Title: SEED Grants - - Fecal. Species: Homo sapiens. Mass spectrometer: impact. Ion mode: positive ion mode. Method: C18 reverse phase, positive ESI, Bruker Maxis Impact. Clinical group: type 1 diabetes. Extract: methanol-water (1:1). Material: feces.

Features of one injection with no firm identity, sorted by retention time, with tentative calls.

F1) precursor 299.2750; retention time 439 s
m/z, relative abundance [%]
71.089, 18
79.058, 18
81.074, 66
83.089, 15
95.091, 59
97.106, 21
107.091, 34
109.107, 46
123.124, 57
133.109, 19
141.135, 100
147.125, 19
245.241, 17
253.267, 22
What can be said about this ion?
Neutral losses: CH2O2 to 253.267, 3 H2O to 245.241. Formula: undetermined. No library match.

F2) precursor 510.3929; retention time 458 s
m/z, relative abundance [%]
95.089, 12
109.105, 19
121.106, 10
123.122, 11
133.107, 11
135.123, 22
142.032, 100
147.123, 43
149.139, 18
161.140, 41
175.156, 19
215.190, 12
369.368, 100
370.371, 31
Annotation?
Fragments with one fitting formula: 161.140 C6H17N4O+, 149.139 C5H17N4O+, 147.123 C5H15N4O+. Formula: undetermined. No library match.

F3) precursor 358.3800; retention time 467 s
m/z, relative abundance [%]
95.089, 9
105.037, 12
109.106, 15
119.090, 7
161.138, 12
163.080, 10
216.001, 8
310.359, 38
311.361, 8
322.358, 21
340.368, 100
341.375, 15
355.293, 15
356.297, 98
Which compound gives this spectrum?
Neutral losses: H2O to 340.368, 2 H2O to 322.358. Formula: undetermined. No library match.

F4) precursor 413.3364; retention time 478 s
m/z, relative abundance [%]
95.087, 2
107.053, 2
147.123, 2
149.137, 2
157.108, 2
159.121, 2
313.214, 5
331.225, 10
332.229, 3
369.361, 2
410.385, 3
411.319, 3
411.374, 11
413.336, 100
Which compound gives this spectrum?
Fragments with one fitting formula: 147.123 C5H15N4O+, 95.087 C7H11+. Formula: undetermined. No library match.

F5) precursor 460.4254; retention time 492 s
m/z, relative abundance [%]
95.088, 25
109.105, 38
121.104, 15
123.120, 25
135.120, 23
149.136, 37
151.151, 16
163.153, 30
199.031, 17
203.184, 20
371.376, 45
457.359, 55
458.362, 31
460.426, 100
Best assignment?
Formula: undetermined. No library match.

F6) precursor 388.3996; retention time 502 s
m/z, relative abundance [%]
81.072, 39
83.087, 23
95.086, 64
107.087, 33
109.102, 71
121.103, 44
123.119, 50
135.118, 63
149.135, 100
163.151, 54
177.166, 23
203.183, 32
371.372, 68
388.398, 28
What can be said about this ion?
Neutral losses: NH3 to 371.372. Fragments with one fitting formula: 135.118 C10H15+, 121.103 C9H13+, 109.102 C8H13+, 107.087 C8H11+, 95.086 C7H11+, 83.087 C6H11+, 81.072 C6H9+. Formula: undetermined. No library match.

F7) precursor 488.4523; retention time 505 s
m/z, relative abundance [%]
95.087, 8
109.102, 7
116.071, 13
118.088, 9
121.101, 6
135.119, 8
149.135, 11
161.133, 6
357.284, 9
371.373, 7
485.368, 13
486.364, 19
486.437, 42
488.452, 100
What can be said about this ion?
Fragments with one fitting formula: 121.101 C9H13+, 116.071 C5H10NO2+, 109.102 C8H13+, 95.087 C7H11+. Formula: undetermined. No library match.

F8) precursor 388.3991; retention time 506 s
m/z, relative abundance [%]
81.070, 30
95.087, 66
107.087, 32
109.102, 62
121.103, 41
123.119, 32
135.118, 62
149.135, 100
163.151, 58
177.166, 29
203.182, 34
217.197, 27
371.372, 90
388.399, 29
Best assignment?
Neutral losses: NH3 to 371.372. Fragments with one fitting formula: 135.118 C10H15+, 109.102 C8H13+, 107.087 C8H11+, 95.087 C7H11+. Formula: undetermined. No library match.

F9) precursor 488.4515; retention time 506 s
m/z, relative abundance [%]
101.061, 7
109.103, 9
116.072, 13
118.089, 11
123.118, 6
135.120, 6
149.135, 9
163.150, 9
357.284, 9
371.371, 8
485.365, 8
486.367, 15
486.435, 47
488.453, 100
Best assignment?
Fragments with one fitting formula: 123.118 C9H15+, 116.072 C5H10NO2+, 109.103 C8H13+. Formula: undetermined. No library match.

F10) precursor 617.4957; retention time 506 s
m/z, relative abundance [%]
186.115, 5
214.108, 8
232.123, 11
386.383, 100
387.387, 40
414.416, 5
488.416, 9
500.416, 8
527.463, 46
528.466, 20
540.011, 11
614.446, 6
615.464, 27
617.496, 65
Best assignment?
Candidate ion formulas, none certain: C37H65N2O5+ (score 0.08, explains 79%). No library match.

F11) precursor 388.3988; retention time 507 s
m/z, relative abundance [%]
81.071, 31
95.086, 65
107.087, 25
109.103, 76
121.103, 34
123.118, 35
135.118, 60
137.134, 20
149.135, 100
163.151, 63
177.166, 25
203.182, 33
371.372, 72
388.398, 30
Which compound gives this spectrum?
Composition C27H50N+; not identified further.

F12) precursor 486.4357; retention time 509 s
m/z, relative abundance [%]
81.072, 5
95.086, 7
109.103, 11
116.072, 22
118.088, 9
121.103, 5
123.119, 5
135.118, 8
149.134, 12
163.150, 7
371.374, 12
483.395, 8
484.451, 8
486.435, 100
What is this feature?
Fragments with one fitting formula: 149.134 C11H17+, 135.118 C10H15+, 123.119 C9H15+, 121.103 C9H13+, 116.072 C5H10NO2+, 109.103 C8H13+. Candidate ion formulas, none certain: C32H56NO2+ (score 0.14, explains 66%). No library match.

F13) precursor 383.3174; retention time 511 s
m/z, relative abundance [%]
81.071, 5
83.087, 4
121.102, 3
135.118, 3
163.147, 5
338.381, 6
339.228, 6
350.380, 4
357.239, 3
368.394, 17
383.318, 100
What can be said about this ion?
Fragments with one fitting formula: 135.118 C10H15+, 121.102 C9H13+, 83.087 C6H11+, 81.071 C6H9+. Formula: undetermined. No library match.

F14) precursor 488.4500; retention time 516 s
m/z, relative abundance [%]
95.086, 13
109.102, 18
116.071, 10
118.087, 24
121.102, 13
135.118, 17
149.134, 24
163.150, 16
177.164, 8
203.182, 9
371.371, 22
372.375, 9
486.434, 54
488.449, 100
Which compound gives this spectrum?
Composition C32H58NO2+; not identified further. Class: Steroids and steroid derivatives. Estimated probability 1.00.
Annotated peaks: 95.086 C7H11+; 109.102 C8H13+; 116.071 C5H10NO2+; 118.087 C5H12NO2+; 121.102 C9H13+; 135.118 C10H15+; 149.134 C11H17+; 177.164 C13H21+; 371.371 C27H47+; 488.449 C32H58NO2+ precursor

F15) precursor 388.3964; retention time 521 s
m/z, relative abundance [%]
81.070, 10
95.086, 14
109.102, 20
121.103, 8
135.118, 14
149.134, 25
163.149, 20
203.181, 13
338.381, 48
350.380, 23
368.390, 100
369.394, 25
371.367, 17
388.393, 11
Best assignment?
Neutral losses: NH3 to 371.367, HF to 368.390. Fragments with one fitting formula: 163.149 C12H19+, 135.118 C10H15+, 121.103 C9H13+, 109.102 C8H13+, 95.086 C7H11+, 81.070 C6H9+. Formula: undetermined. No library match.

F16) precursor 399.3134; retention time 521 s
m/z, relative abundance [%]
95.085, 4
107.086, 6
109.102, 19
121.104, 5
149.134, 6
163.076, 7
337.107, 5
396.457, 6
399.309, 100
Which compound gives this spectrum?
Fragments with one fitting formula: 109.102 C8H13+, 107.086 C8H11+. Formula: undetermined. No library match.

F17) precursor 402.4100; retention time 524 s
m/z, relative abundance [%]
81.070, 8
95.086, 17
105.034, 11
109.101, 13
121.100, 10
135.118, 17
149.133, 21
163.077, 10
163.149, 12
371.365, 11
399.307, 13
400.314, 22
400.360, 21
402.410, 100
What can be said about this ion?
Composition C28H52N+; not identified further. Class: Steroids and steroid derivatives. Estimated probability 1.00.
Annotated peaks: 81.070 C6H9+; 95.086 C7H11+; 109.101 C8H13+; 121.100 C9H13+; 135.118 C10H15+; 149.133 C11H17+; 163.149 C12H19+; 371.365 C27H47+ loss of CH5N; 402.410 C28H52N+ precursor

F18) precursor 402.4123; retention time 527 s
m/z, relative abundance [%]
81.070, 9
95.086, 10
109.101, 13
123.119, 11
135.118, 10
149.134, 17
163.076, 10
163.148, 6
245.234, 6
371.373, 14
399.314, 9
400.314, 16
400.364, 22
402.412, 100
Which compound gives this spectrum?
Composition C28H52N+; not identified further. Class: Steroids and steroid derivatives. Estimated probability 1.00.
Annotated peaks: 81.070 C6H9+; 95.086 C7H11+; 109.101 C8H13+; 135.118 C10H15+; 149.134 C11H17+; 163.148 C12H19+; 402.412 C28H52N+ precursor

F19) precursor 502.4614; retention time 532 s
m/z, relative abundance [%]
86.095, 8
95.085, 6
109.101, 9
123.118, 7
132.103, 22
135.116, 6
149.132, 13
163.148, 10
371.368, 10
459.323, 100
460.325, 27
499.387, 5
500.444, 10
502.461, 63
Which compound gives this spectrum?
Fragments with one fitting formula: 123.118 C9H15+, 86.095 C5H12N+. Formula: undetermined. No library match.

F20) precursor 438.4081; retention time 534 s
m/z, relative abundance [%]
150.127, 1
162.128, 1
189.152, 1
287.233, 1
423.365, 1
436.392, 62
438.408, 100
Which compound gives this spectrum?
Candidate ion formulas, none certain: C31H52N+ (score 0.67, explains 87%). Top candidate: [M+H]+ of C31H51N. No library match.

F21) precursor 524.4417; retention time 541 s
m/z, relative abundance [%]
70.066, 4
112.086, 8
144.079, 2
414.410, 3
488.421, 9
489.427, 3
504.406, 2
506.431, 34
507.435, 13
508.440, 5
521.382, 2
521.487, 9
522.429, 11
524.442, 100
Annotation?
Neutral losses: H2O to 506.431, 2 H2O to 488.421. Candidate ion formulas, none certain: C30H58N3O4+ (score 0.62, explains 70%). Top candidate: [M+H]+ of C30H57N3O4. Under C30H58N3O4+: assigned ions: 506.431 C30H56N3O3+, 488.421 C30H54N3O2+, 414.410 C29H52N+, 144.079 C10H10N+, 112.086 C5H10N3+, 70.066 C4H8N+. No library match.

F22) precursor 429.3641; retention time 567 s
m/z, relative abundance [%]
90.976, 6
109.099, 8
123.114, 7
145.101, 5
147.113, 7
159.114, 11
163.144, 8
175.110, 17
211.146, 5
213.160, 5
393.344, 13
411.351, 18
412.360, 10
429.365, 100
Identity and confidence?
Neutral losses: H2O to 411.351, 2 H2O to 393.344. Formula: undetermined. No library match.

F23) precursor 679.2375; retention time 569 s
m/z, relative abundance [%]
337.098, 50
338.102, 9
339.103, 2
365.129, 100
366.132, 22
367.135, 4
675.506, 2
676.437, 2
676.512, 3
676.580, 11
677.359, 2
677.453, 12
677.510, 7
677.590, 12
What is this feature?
Candidate ion formulas, none certain: C36H39O13+ (score 0.24, explains 54%). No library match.

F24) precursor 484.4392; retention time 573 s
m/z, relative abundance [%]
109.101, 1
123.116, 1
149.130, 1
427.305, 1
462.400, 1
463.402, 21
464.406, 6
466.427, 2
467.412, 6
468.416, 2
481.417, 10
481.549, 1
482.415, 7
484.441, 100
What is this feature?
Neutral losses: NH3 to 467.412, H2O to 466.427. Candidate ion formulas, none certain: C29H58NO4+ (score 0.87, explains 76%). Under C29H58NO4+: assigned ions: 467.412 C29H55O4+, 466.427 C29H56NO3+, 109.101 C8H13+. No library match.

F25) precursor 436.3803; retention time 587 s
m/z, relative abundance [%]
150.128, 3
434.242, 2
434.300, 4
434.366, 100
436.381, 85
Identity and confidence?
Tentative composition C27H50NO3+.

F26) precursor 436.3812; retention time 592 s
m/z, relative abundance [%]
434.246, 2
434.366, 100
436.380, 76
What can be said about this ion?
Tentative composition C27H50NO3+. This scan alone may not settle the call.

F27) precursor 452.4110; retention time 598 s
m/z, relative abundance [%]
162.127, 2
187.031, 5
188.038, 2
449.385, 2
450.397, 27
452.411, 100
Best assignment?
Candidate ion formulas, none certain: C28H54NO3+ (score 0.43, explains 68%). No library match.

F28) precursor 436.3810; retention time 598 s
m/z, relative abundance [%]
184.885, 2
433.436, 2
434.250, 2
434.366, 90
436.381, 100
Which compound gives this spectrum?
Tentative composition C27H50NO3+. This scan alone may not settle the call.

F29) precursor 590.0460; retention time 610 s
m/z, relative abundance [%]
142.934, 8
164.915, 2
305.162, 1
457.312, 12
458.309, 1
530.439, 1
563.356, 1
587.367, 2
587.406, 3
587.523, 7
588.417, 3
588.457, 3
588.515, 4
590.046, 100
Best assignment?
Reads as inorganic or metal-containing ion. This scan alone may not settle the call. Estimated probability 0.78.
